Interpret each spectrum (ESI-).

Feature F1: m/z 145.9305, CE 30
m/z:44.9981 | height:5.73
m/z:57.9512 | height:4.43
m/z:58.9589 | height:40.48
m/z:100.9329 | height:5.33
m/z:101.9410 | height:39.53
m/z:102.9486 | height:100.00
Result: Reads as inorganic or metal-containing ion. Confidence 0.80. It comes off at 0.4 min.

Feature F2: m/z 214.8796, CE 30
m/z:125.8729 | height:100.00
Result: Reads as inorganic or metal-containing ion. Confidence 0.80. It comes off at 0.4 min.

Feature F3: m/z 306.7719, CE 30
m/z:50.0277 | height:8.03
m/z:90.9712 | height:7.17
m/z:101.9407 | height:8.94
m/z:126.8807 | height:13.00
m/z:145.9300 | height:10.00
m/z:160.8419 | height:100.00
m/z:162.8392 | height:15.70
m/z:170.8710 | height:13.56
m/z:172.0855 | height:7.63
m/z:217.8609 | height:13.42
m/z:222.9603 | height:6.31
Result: Reads as inorganic or metal-containing ion. Confidence 0.80. It comes off at 0.4 min.

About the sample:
Sample origin: Mus musculus
Acquired on: Thermo Orbitrap Exploris 120
Preparation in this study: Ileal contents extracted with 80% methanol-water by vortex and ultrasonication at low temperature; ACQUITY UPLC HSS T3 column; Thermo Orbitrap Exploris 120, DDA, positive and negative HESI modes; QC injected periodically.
Sample metadata: strain: C57BL/6J; dose: 24 mg/kg; treatment: sodium fluoride (gavage); extract: 80% methanol-water; time: 8 weeks; material: ileal contents
Data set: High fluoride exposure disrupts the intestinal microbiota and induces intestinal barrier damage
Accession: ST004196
